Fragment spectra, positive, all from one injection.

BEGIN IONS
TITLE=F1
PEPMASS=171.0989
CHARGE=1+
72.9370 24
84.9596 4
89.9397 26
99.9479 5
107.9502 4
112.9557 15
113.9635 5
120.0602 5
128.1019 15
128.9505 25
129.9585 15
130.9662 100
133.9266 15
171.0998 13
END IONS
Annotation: The ion is C7H16NaO3+. This ion alone may not settle the call. Much of the strong signal is not assigned to this ion. Elutes at 0.7 min.

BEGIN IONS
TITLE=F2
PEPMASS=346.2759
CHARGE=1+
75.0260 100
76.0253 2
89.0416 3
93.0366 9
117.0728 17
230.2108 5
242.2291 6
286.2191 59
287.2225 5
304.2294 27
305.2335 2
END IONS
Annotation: Losses from the precursor: C3H6 to 304.2294. Candidate ion formulas, none certain: C19H40NO2S+ (81% of fragment height). Elutes at 0.8 min.

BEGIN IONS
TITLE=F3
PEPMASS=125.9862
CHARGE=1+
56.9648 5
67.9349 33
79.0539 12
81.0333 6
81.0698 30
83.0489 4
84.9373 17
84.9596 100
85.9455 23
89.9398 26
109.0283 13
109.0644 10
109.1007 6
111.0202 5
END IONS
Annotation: No annotation. Elutes at 0.8 min.

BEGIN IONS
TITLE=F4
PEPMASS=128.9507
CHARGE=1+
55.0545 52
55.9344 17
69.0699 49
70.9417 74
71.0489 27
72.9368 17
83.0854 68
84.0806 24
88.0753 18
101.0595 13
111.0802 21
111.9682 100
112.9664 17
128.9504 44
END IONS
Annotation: Unknown. Elutes at 0.8 min.

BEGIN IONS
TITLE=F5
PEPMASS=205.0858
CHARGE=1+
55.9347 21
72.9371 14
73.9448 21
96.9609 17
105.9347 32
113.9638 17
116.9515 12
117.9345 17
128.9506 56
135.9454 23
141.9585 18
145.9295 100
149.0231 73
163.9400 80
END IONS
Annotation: Best ion formula, uncertain: C12H13O3+. Much of the strong signal is not assigned to this ion. Elutes at 0.8 min.

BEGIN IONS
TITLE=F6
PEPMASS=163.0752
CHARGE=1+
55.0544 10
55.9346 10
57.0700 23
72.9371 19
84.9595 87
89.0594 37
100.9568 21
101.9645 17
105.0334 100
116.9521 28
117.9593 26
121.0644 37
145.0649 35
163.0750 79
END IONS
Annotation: C10H11O2+; most likely C10H10O2 as [M+H]+. No structure assigned. Elutes at 0.8 min.

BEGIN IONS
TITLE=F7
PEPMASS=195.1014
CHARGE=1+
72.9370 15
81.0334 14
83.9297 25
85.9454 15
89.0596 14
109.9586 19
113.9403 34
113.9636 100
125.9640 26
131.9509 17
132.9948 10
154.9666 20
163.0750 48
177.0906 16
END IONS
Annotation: C11H15O3+; most likely C11H14O3 as [M+H]+. No structure assigned. Much of the strong signal is not assigned to this ion. Elutes at 0.8 min.

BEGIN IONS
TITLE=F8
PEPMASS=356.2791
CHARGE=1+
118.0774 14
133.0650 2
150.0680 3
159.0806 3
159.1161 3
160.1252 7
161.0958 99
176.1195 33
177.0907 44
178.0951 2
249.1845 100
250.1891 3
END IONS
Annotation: Best ion formula, uncertain: C20H38NO4+. Estimated probability 0.78. Elutes at 0.8 min.
Fragment ions: 177.0907 = C11H13O2+; 176.1195 = C12H16O+•; 161.0958 = C11H13O+; 118.0774 = C9H10+•

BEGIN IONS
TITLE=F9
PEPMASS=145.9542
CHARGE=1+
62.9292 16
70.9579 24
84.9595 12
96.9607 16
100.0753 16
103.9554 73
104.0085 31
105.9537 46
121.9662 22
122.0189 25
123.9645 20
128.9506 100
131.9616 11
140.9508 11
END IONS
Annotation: Likely inorganic or metal-containing ion. Estimated probability 0.80. Elutes at 0.8 min.

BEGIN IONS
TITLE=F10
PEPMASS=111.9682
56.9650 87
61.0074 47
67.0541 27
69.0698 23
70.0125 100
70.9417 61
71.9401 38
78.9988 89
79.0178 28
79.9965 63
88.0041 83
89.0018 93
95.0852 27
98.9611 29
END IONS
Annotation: Unknown. Elutes at 0.8 min.

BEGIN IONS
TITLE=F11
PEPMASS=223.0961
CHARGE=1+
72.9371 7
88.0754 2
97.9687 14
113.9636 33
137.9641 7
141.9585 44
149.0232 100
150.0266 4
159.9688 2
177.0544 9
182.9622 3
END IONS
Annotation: [M+H]+ of C12H14O4; probably Diethyl phthalate, CCOC(=O)c1ccccc1C(=O)OCC or a near isomer. Estimated probability 0.82. Elutes at 0.8 min.
Fragment ions: 177.0544 = C10H9O3+ (C2H6O lost); 149.0232 = C8H5O3+ (C4H10O lost)
Candidates for C12H14O4 [M+H]+, with the chance of each: Diethyl phthalate, CCOC(=O)c1ccccc1C(=O)OCC, p=48%; none of these, p=52%

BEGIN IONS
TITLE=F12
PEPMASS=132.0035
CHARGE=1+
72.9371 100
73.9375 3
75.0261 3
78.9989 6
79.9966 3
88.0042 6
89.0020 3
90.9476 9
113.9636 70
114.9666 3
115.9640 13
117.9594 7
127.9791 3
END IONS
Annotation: Likely inorganic or metal-containing ion. A better scan would help confirm this. Estimated probability 0.78. Elutes at 0.8 min.

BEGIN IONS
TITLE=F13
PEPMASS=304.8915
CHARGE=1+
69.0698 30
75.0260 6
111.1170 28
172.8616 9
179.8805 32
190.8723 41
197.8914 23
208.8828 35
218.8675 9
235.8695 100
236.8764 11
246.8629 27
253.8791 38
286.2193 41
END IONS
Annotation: Likely inorganic or metal-containing ion. Estimated probability 0.80. Elutes at 0.8 min.

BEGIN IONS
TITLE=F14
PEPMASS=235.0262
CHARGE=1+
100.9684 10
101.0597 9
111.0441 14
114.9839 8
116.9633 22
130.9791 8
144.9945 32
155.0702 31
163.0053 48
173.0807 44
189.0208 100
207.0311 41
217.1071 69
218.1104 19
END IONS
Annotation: Probably not a sample metabolite as such: iron adduct ion, FeC7H15O5+. A better scan would help confirm this. Estimated probability 0.88. Elutes at 0.8 min.

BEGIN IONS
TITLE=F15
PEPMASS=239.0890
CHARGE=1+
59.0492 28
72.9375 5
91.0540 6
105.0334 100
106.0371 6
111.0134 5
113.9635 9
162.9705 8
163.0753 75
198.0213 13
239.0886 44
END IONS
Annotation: [M+Na]+ of C10H16O5; best candidate, uncertain: Lactone G (AA-DEG), O=C1CCCCC(=O)OCCOCCO1. This ion alone may not settle the call. Estimated probability 0.53. Elutes at 0.8 min.
Fragment ions: 239.0886 = C10H16NaO5+ (precursor); 163.0753 = C10H11O2+ (H5NaO3 lost); 105.0334 = C7H5O+; 91.0540 = C7H7+; 59.0492 = C3H7O+

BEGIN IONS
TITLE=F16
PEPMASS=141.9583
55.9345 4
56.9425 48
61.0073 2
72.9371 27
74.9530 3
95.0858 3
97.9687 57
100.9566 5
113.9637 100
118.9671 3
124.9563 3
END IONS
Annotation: Likely inorganic or metal-containing ion. Estimated probability 0.80. Elutes at 0.8 min.

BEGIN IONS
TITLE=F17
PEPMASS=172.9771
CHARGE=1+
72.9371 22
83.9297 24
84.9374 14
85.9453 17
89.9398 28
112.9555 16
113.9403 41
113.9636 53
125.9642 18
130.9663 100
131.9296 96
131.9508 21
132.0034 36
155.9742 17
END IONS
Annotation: Likely inorganic or metal-containing ion. Estimated probability 0.80. Elutes at 0.8 min.

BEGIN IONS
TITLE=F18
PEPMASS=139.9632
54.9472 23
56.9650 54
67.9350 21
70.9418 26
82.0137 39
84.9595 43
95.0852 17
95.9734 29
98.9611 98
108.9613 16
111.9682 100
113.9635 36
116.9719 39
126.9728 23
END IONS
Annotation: Likely inorganic or metal-containing ion. Estimated probability 0.80. Elutes at 0.9 min.

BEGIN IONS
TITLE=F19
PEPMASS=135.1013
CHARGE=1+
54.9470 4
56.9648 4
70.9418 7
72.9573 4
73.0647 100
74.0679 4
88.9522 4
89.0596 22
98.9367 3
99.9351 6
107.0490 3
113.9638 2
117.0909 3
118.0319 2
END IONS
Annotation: [M+H]+ of C6H14O3; best candidate, uncertain: 2-(2-Ethoxyethoxy)ethanol, CCOCCOCCO. Likely class: Organooxygen compounds. A better scan would help confirm this. Estimated probability 0.66. Elutes at 0.9 min.
Fragment ions: 89.0596 = C4H9O2+ (C2H6O lost); 73.0647 = C4H9O+ (C2H6O2 lost)
Candidates for C6H14O3 [M+H]+, with the chance of each: 2-(2-Ethoxyethoxy)ethanol, CCOCCOCCO, p=66%; none of these, p=34%

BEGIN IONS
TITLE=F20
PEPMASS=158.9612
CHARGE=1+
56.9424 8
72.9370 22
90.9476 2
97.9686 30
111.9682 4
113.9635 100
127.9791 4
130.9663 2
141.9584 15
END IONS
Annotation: Likely inorganic or metal-containing ion. Estimated probability 0.80. Elutes at 0.9 min.

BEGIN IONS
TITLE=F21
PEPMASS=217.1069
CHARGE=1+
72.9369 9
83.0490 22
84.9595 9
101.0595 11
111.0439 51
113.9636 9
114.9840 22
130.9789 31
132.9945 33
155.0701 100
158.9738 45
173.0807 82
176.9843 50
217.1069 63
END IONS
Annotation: Tentatively Lactone G (AA-DEG), O=C1CCCCC(=O)OCCOCCO1 or a related isomer (C10H16O5, [M+H]+). Estimated probability 0.56. Elutes at 0.9 min.
Fragment ions: 217.1069 = C10H17O5+ (precursor); 173.0807 = C8H13O4+ (C2H4O lost); 155.0701 = C8H11O3+ (C2H6O2 lost); 111.0439 = C6H7O2+; 101.0595 = C5H9O2+; 83.0490 = C5H7O+
Candidates, with the chance of each: Lactone G (AA-DEG), O=C1CCCCC(=O)OCCOCCO1 as [M+H]+, p=41%; bis(2-hydroxyethyl) hexanedioate, O=C(CCCCC(=O)OCCO)OCCO as [M+H-H2O]+, p=5%; none of these, p=54%

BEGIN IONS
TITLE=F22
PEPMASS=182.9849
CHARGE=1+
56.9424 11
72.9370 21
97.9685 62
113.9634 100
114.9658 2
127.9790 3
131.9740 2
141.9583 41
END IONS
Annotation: Likely inorganic or metal-containing ion. Estimated probability 0.80. Elutes at 1.0 min.

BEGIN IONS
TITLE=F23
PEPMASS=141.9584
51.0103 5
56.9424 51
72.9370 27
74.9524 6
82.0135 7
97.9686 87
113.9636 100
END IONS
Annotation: Likely inorganic or metal-containing ion. Estimated probability 0.80. Elutes at 1.0 min.

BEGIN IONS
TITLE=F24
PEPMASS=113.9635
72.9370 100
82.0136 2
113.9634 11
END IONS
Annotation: Likely inorganic or metal-containing ion. Estimated probability 0.65. Elutes at 1.0 min.

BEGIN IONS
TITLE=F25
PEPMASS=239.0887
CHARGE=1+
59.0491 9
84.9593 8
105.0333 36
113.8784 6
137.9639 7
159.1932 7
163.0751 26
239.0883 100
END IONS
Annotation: [M+Na]+ of C10H16O5; best candidate, uncertain: Lactone G (AA-DEG), O=C1CCCCC(=O)OCCOCCO1. This ion alone may not settle the call. Estimated probability 0.57. Elutes at 1.0 min.
Fragment ions: 239.0883 = C10H16NaO5+ (precursor); 163.0751 = C10H11O2+ (H5NaO3 lost); 105.0333 = C7H5O+; 59.0491 = C3H7O+

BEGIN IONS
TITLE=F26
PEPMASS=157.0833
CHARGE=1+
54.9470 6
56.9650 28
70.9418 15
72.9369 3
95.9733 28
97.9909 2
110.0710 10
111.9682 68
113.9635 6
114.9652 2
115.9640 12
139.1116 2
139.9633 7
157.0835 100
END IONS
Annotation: The ion is C6H14NaO3+. This ion alone may not settle the call. Much of the strong signal is not assigned to this ion. Elutes at 1.0 min.

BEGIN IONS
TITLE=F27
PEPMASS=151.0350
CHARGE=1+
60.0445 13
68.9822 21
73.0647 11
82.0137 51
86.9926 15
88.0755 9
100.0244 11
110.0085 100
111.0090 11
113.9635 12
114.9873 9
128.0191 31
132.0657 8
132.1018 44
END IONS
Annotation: Not annotated. Elutes at 1.1 min.

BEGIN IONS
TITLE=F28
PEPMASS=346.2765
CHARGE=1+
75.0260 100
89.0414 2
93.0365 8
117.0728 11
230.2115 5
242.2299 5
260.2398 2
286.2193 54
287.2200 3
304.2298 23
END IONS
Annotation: Losses from the precursor: C3H6 to 304.2298. Candidate ion formulas, none certain: C19H40NO2S+ (77% of fragment height). If right, neutral C19H39NO2S, [M+H]+. If C19H40NO2S+: peaks explained: 304.2298 C16H34NO2S+, 286.2193 C16H32NOS+, 230.2115 C13H28NO2+, 117.0728 C6H13S+, 93.0365 C3H9OS+, 75.0260 C3H7S+. Elutes at 1.1 min.

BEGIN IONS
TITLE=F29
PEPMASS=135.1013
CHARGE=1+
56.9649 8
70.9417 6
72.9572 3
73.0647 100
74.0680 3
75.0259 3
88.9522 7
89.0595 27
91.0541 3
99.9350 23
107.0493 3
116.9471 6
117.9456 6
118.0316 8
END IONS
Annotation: C6H15O3+; most likely C6H14O3 as [M+H]+. No structure assigned. Likely class: Organooxygen compounds. A better scan would help confirm this. Estimated probability 0.92. Elutes at 1.1 min.
Fragment ions: 89.0595 = C4H9O2+ (C2H6O lost); 73.0647 = C4H9O+ (C2H6O2 lost)
Candidates for C6H14O3 [M+H]+, with the chance of each: 2-(2-Ethoxyethoxy)ethanol, CCOCCOCCO, p=42%; none of these, p=58%

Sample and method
The study covers: Aspergillaceae sp., Meruliaceae sp.
MS platform: Q Exactive Plus
Preparation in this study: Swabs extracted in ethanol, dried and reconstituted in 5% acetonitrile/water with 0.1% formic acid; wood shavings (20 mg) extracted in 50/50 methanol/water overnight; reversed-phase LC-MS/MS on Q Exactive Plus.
Material: unwetted wood shavings
Extract: 50/50 methanol/water
Dataset: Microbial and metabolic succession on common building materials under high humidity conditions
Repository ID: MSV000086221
